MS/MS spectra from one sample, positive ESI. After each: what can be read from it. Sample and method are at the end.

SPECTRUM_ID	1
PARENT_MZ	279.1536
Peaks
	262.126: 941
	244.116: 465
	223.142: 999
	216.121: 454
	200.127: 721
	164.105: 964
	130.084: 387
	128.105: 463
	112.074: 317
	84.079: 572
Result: Likely formula C11H22N2O6 ([M+H]+, ion C11H23N2O6+). Class: Carboxylic acids and derivatives. A better scan would help confirm this. Eluted at 0.2 min.
Assigned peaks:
m/z 84.079 C5H10N+ (loss of C6H13NO6)
m/z 112.074 C6H10NO+ (loss of C5H13NO5)
m/z 128.105 C7H14NO+ (loss of C4H9NO5)
m/z 130.084 C6H12NO2+ (loss of C5H11NO4)
m/z 164.105 C10H14NO+ (loss of CH9NO5)
m/z 200.127 C10H18NO3+ (loss of CH5NO3)
m/z 216.121 C10H18NO4+ (loss of CH5NO2)
m/z 244.116 C11H18NO5+ (loss of H2O + NH3)
m/z 262.126 C11H20NO6+ (loss of NH3)
Ranked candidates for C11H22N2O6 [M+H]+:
NC(CCCCNCC(=O)C(O)C(O)CO)C(=O)O, p=0.32
NC(CCCCNCC1(O)OCC(O)C1O)C(=O)O, p=0.19
other, p=0.49

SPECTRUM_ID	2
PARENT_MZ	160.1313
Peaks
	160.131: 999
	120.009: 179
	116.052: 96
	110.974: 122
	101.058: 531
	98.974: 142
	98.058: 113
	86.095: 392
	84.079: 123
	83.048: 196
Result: Ion formula C8H18NO2+; adduct and structure open. A better scan would help confirm this. Eluted at 0.2 min.
Assigned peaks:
m/z 83.048 C5H7O+ (loss of C3H11NO)
m/z 84.079 C5H10N+ (loss of C3H8O2)
m/z 86.095 C5H12N+ (loss of C3H6O2)
m/z 98.058 C5H8NO+ (loss of C3H10O)
m/z 101.058 C5H9O2+ (loss of C3H9N)
m/z 160.131 C8H18NO2+ precursor

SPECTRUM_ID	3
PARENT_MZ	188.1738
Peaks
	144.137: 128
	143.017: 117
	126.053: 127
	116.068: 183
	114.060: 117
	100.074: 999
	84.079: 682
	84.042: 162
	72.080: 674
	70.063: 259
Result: [M+H]+ of C9H21N3O; a weak lead is N1-Acetylspermidine, CC(=O)NCCCNCCCCN or something close to it. A better scan would help confirm this. Eluted at 0.2 min.
Assigned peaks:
m/z 70.063 C4H8N+ (loss of C5H14N2O)
m/z 72.080 C4H10N+ (loss of C5H12N2O)
m/z 84.079 C5H10N+ (loss of C4H12N2O)
m/z 100.074 C5H10NO+ (loss of C4H12N2)
m/z 144.137 C8H18NO+ (loss of CH4N2)
Ranked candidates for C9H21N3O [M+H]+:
N1-Acetylspermidine, CC(=O)NCCCNCCCCN, p=0.10
other, p=0.90

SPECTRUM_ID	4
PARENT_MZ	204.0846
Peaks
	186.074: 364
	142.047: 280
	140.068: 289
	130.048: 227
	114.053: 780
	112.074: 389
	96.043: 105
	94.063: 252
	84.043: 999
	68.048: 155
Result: [M+H]+ of C8H13NO5; best candidate, uncertain: 1-(2,3-dihydroxypropyl)-5-oxopyrrolidine-2-carboxylic acid, O=C(O)C1CCC(=O)N1CC(O)CO. Class: Carboxylic acids and derivatives. Eluted at 0.3 min.
Assigned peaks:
m/z 68.048 C4H6N+ (loss of C4H8O5)
m/z 84.043 C4H6NO+ (loss of C4H8O4)
m/z 94.063 C6H8N+ (loss of C2H6O5)
m/z 96.043 C5H6NO+ (loss of C3H8O4)
m/z 112.074 C6H10NO+ (loss of C2H4O4)
m/z 114.053 C5H8NO2+ (loss of C3H6O3)
m/z 130.048 C5H8NO3+ (loss of C3H6O2)
m/z 140.068 C7H10NO2+ (loss of CH2O2 + H2O)
m/z 142.047 C6H8NO3+ (loss of C2H6O2)
m/z 186.074 C8H12NO4+ (loss of H2O)
Ranked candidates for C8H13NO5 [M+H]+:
1-(2,3-dihydroxypropyl)-5-oxopyrrolidine-2-carboxylic acid, O=C(O)C1CCC(=O)N1CC(O)CO, p=0.52
3-hydroxy-2-(4-hydroxy-2-oxopyrrolidin-1-yl)butanoic acid, CC(O)C(C(=O)O)N1CC(O)CC1=O, p=0.04
O=C(O)CN1C(=O)CCC1C(O)CO (in silico), p=0.03
other, p=0.41

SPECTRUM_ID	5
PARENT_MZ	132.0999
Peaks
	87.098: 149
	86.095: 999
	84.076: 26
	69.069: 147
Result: Likely formula C6H13NO2 ([M+H]+, ion C6H14NO2+). Eluted at 0.3 min.
Assigned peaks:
m/z 69.069 C5H9+ (loss of CH5NO2)
m/z 86.095 C5H12N+ (loss of CH2O2)
Ranked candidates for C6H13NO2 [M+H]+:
Isoleucine, CCC(C)C(N)C(=O)O, p=0.18
Leucine, CC(C)CC(N)C(=O)O, p=0.08
Norleucine, CCCCC(N)C(=O)O, p=0.05
other, p=0.69

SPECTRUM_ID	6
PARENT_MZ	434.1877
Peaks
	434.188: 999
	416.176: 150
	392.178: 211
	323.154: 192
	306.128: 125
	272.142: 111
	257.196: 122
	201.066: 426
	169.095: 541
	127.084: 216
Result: Mass differences fit H2O to 416.176. Ranked ion formulas (unconfirmed): C19H29N3NaO7+ 0.38; C22H29FN3O3S+ 0.10. Eluted at 0.4 min.

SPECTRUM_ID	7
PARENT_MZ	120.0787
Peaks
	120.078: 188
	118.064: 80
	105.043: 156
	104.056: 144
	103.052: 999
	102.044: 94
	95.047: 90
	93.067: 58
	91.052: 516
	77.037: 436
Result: Mass differences fit NH3 to 103.052. Low-mass fragments fit 118.064 C8H8N+, 77.037 C6H5+. Eluted at 0.4 min.

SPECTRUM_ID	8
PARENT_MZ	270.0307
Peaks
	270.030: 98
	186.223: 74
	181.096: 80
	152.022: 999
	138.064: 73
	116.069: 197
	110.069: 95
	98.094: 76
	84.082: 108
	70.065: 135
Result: [M+Na]+ of C8H10FN3O3S; best candidate, uncertain: Emtricitabine, Nc1nc(=O)n(C2CSC(CO)O2)cc1F. Eluted at 0.6 min.
Assigned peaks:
m/z 70.065 C4H8N+ (loss of C4H2FN2NaO3S)
m/z 110.069 C5H8N3+ (loss of C3H2FNaO3S)
m/z 116.069 C5H10NO2+ (loss of C3FN2NaOS)
m/z 138.064 C6H8N3O+ (loss of C2H2FNaO2S)
m/z 152.022 C4H4FN3NaO+ (loss of C4H6O2S)
m/z 270.030 C8H10FN3NaO3S+ precursor
Ranked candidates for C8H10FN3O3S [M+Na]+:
Emtricitabine, Nc1nc(=O)n(C2CSC(CO)O2)cc1F, p=0.61
Nc1nc(=O)n(C2(CO)OCCS2)cc1F, p=0.06
other, p=0.33

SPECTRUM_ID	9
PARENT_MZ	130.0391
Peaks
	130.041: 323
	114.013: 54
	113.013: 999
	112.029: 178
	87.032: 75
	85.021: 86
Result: Mass differences fit NH3 to 113.013, H2O to 112.029. Ranked ion formulas (unconfirmed): C7H4N3+ 0.15. Eluted at 0.6 min.

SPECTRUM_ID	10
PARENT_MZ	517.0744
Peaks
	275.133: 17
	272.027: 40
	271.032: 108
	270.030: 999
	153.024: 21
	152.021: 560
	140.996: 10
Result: Best ion formula, uncertain: C16H20F2N6NaO6S2+. Class: Nucleoside and nucleotide analogues. Eluted at 0.6 min.

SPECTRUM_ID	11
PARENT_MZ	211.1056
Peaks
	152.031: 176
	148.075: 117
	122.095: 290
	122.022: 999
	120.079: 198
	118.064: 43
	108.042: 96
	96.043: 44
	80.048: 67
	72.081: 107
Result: Likely formula C10H14N2O3 ([M+H]+, ion C10H15N2O3+). Eluted at 1.2 min.
Assigned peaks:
m/z 72.081 C4H10N+ (loss of C6H5NO3)
m/z 80.048 C5H6N+ (loss of C5H9NO3)
m/z 96.043 C5H6NO+ (loss of C5H9NO2)
m/z 118.064 C8H8N+ (loss of C2H7NO3)
m/z 120.079 C8H10N+ (loss of C2H5NO3)
m/z 122.022 C6H4NO2+ (loss of C4H11NO)
m/z 122.095 C8H12N+ (loss of C2H3NO3)
m/z 148.075 C9H10NO+ (loss of CH5NO2)
m/z 152.031 C7H6NO3+ (loss of C3H9N)

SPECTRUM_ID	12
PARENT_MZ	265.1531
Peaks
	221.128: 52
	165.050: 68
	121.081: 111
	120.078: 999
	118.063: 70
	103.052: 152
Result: [M+H]+ of C14H20N2O3; probably Phenylalanylvaline, CC(C)C(NC(=O)C(N)Cc1ccccc1)C(=O)O or a near isomer. Class: Carboxylic acids and derivatives. Eluted at 1.4 min.
Assigned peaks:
m/z 103.052 C8H7+ (loss of C6H14N2O3)
m/z 118.063 C8H8N+ (loss of C6H13NO3)
m/z 120.078 C8H10N+ (loss of C6H11NO3)
Ranked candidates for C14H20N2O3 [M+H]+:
Phenylalanylvaline, CC(C)C(NC(=O)C(N)Cc1ccccc1)C(=O)O, p=0.76
other, p=0.24

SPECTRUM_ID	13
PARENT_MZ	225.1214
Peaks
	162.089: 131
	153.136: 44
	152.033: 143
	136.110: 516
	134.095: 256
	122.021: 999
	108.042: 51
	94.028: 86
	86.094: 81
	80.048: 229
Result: Likely formula C11H16N2O3 ([M+H]+, ion C11H17N2O3+). Eluted at 2.2 min.
Assigned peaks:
m/z 80.048 C5H6N+ (loss of C6H11NO3)
m/z 94.028 C5H4NO+ (loss of C6H13NO2)
m/z 122.021 C6H4NO2+ (loss of C5H13NO)
m/z 134.095 C9H12N+ (loss of C2H5NO3)
m/z 136.110 C9H14N+ (loss of C2H3NO3)
m/z 152.033 C7H6NO3+ (loss of C4H11N)
m/z 162.089 C10H12NO+ (loss of CH5NO2)
Ranked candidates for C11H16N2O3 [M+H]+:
NCCCCCn1c(C=O)ccc1C(=O)O (in silico), p=0.17
other, p=0.83

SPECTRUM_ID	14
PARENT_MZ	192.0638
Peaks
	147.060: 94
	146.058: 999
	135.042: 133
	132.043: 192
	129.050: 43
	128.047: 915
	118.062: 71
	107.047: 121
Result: Likely (2-oxo-2,3-dihydro-1H-indol-3-yl)acetic acid, O=C(O)CC1C(O)=Nc2ccccc21 (C10H9NO3, [M+H]+). Eluted at 2.4 min.
Assigned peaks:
m/z 107.047 C7H7O+ (loss of C3H3NO2)
m/z 128.047 C9H6N+ (loss of CH2O2 + H2O)
m/z 132.043 C8H6NO+ (*C1C(O)=Nc2ccccc21)
m/z 135.042 C8H7O2+ (loss of C2H3NO)
m/z 146.058 C9H8NO+ (loss of CH2O2)
Ranked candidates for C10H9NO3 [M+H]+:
(2-oxo-2,3-dihydro-1H-indol-3-yl)acetic acid, O=C(O)CC1C(O)=Nc2ccccc21, p=0.88
other, p=0.12

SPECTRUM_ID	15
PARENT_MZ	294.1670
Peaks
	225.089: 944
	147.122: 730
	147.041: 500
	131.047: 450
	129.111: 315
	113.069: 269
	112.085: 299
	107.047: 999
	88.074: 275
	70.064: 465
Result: Low-mass fragments fit 147.122 C5H15N4O+, 129.111 C5H13N4+, 113.069 C5H9N2O+, 88.074 C4H10NO+, 70.064 C4H8N+. Possible markers: 70.064 (proline immonium). Eluted at 2.6 min.

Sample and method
Source: Homo sapiens
Acquired on: maXis
Preparation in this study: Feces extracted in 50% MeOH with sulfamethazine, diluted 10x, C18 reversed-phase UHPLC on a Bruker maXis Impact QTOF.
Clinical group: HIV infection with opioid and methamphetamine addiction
Method: C18 RP-UHPLC, Bruker maXis Impact
Material: feces
Extract: 50% methanol
Treatment: no buffer
Project: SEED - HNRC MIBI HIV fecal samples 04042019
